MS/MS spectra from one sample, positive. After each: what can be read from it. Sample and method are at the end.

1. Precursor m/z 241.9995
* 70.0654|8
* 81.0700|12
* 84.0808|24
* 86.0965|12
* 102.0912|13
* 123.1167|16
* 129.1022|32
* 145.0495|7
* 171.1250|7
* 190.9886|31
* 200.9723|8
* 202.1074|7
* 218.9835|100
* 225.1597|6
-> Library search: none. No formula scored well. RT = 0.6 min

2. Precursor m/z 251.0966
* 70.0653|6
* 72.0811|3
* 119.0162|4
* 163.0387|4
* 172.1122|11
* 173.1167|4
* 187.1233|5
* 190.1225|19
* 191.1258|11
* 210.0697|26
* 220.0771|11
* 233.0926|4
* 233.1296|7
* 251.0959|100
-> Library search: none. No formula scored well. By mass alone: 172.1122 C12H14N+, 72.0811 C4H10N+, 70.0653 C4H8N+. Often a marker: 70.0653 (proline immonium); isomers are possible. RT = 0.7 min

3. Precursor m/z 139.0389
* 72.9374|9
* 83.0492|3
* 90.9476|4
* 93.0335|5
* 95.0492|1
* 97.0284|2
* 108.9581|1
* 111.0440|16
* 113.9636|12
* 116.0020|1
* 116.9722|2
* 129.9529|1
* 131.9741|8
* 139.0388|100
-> C7H7O3+; most likely C7H6O3 as [M+H]+. No structure assigned. RT = 0.7 min

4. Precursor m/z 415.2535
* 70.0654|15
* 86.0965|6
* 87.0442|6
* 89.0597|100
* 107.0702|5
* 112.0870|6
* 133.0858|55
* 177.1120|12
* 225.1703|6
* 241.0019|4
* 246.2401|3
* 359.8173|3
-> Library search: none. No formula scored well. By mass alone: 112.0870 C5H10N3+, 107.0702 C4H11O3+, 89.0597 C4H9O2+, 87.0442 C4H7O2+, 86.0965 C5H12N+, 70.0654 C4H8N+. Often a marker: 89.0597 (polyethylene glycol unit); isomers are possible. RT = 0.7 min

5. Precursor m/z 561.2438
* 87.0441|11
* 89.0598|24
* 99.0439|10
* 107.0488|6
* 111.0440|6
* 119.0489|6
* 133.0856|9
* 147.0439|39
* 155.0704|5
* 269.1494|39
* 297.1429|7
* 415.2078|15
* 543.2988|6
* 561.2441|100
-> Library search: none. Tentative formulas, best first: C28H37N2O10+ 0.26. By mass alone: 155.0704 C8H11O3+, 111.0440 C6H7O2+, 107.0488 C7H7O+, 99.0439 C5H7O2+, 89.0598 C4H9O2+, 87.0441 C4H7O2+. Often a marker: 89.0598 (polyethylene glycol unit); isomers are possible. RT = 0.8 min

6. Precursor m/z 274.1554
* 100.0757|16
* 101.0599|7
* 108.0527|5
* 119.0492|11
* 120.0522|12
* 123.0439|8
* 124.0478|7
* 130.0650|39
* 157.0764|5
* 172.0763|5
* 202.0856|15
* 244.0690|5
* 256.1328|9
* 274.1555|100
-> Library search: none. Tentative formulas, best first: C15H20N3O2+ 0.17. By mass alone: 157.0764 C10H9N2+, 130.0650 C9H8N+, 123.0439 C7H7O2+, 101.0599 C5H9O2+, 100.0757 C5H10NO+. Often a marker: 130.0650 (indole methylene); isomers are possible. RT = 0.8 min

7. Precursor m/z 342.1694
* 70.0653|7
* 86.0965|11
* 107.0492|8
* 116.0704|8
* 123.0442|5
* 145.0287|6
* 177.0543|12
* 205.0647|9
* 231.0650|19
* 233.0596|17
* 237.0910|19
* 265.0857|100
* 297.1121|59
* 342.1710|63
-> C20H24NO4+; most likely C20H24NO4 as [M]+. No structure assigned. Class: Aporphines. RT = 0.8 min.
Peak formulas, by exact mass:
342.1710 C20H24NO4+ precursor
297.1121 C18H17O4+
265.0857 C17H13O3+
237.0910 C16H13O2+
231.0650 C13H11O4+
177.0543 C10H9O3+
145.0287 C9H5O2+
123.0442 C7H7O2+
116.0704 C5H10NO2+
107.0492 C7H7O+
86.0965 C5H12N+
70.0653 C4H8N+
Possible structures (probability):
Magnoflorine, COc1cc2c3c(c1[O-])-c1c(ccc(OC)c1O)CC3[N+](C)(C)CC2 as [M+H]+: 19%
COc1cc2c(cc1O)CC1c3c(cc(O)c(OC)c3-2)CC[N+]1(C)C as [M]+: 4%
CCN1CCc2cc(OC)c(O)c3c2C1Cc1cc(O)c(OC)cc1-3 as [M+H]+: 4%
CCN1CCc2cc(O)c(OC)c3c2C1Cc1cc(O)c(OC)cc1-3 as [M+H]+: 3%
COc1cc2c(cc1O)-c1c(O)c(OC)cc3c1C(C2)[N+](C)(C)CC3 as [M]+ (in silico): 3%
not listed: 67%

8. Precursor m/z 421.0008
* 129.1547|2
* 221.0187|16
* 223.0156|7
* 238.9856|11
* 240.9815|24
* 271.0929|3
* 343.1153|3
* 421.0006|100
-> [M+Na]+ of C12H19Cl3O8; a weak lead is Sucralose, OCC1OC(OC2(CCl)OC(CCl)C(O)C2O)C(O)C(O)C1Cl or something close to it. What was isolated is the M+2 isotope of that ion. RT = 0.8 min

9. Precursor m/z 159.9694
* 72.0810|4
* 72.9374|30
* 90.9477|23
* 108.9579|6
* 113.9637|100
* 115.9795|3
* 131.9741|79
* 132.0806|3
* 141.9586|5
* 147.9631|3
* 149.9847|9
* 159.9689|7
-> Reads as inorganic or metal-containing ion. RT = 0.9 min

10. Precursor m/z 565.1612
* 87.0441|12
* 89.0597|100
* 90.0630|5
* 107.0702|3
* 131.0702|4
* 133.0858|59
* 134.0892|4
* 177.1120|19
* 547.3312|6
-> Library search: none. Tentative formulas, best first: C19H33O19+ 0.87; C32H25N2O8+ 0.12. The first would be C19H32O19 as [M+H]+. Under C19H33O19+: main product ions: 177.1120 C8H17O4+, 131.0702 C6H11O3+, 89.0597 C4H9O2+, 87.0441 C4H7O2+. RT = 0.9 min

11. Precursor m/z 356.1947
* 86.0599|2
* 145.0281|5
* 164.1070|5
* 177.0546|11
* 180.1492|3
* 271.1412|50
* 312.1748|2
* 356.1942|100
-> Ion formula probably C18H27N3NaO3+. Another ion of the same compound would help confirm this. RT = 0.9 min.
Peak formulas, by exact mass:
356.1942 C18H27N3NaO3+ precursor
271.1412 C14H20N2NaO2+
180.1492 C10H18N3+
177.0546 C10H9O3+
164.1070 C10H14NO+
145.0281 C9H5O2+

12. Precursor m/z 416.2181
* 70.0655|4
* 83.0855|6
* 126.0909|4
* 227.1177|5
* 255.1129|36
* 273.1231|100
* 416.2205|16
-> Ion formula probably C22H30N3O5+. RT = 1.0 min.
Peak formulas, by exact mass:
416.2205 C22H30N3O5+ precursor
273.1231 C15H17N2O3+
255.1129 C15H15N2O2+
227.1177 C14H15N2O+
126.0909 C7H12NO+
83.0855 C6H11+
70.0655 C4H8N+

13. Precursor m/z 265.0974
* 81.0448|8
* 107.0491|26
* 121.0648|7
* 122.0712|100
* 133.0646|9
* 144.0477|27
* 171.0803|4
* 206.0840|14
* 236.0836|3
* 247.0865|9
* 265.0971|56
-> Ion formula probably C16H13N2O2+. The call may need more than this one scan. RT = 1.5 min

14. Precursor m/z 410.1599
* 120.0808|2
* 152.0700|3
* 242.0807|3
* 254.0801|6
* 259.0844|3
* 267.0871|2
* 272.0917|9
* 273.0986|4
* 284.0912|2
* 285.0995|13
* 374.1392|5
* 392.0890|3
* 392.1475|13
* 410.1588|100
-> C23H24NO6+; most likely C23H23NO6 as [M+H]+. No structure assigned. RT = 1.5 min.
Peak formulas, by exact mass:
410.1588 C23H24NO6+ precursor
374.1392 C23H20NO4+
285.0995 C16H15NO4+•
284.0912 C16H14NO4+
273.0986 C15H15NO4+•
272.0917 C15H14NO4+
267.0871 C13H15O6+
259.0844 C14H13NO4+•
242.0807 C14H12NO3+
152.0700 C8H10NO2+
120.0808 C8H10N+

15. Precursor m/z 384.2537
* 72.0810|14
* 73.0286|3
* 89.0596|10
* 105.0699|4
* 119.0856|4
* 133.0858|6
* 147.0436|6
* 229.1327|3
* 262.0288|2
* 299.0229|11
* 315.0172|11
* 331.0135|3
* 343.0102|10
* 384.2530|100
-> [M+H]+ of C24H33NO3; best candidate, uncertain: Denaverine, CCC(CC)COC(C(=O)OCCN(C)C)(c1ccccc1)c1ccccc1. RT = 1.7 min.
Peak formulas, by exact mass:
384.2530 C24H34NO3+ precursor
147.0436 C9H7O2+
119.0856 C9H11+
105.0699 C8H9+
73.0286 C3H5O2+
72.0810 C4H10N+
Possible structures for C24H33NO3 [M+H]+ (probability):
Denaverine, CCC(CC)COC(C(=O)OCCN(C)C)(c1ccccc1)c1ccccc1: 55%
not listed: 45%

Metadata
Listed for the study as a whole: Homo sapiens, Solanum lycopersicum
MS platform: Q Exactive
Preparation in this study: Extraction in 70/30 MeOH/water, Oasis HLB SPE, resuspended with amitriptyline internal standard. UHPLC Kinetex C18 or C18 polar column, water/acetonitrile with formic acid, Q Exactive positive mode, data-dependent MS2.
Extract: 70/30 methanol/water, SPE
Material: human fecal extract
Group: mixture percent fecal 1_fecal 2_tomato_serum: 100_0_0_0
Method: C18 chromatography, positive mode, Q Exactive
Project: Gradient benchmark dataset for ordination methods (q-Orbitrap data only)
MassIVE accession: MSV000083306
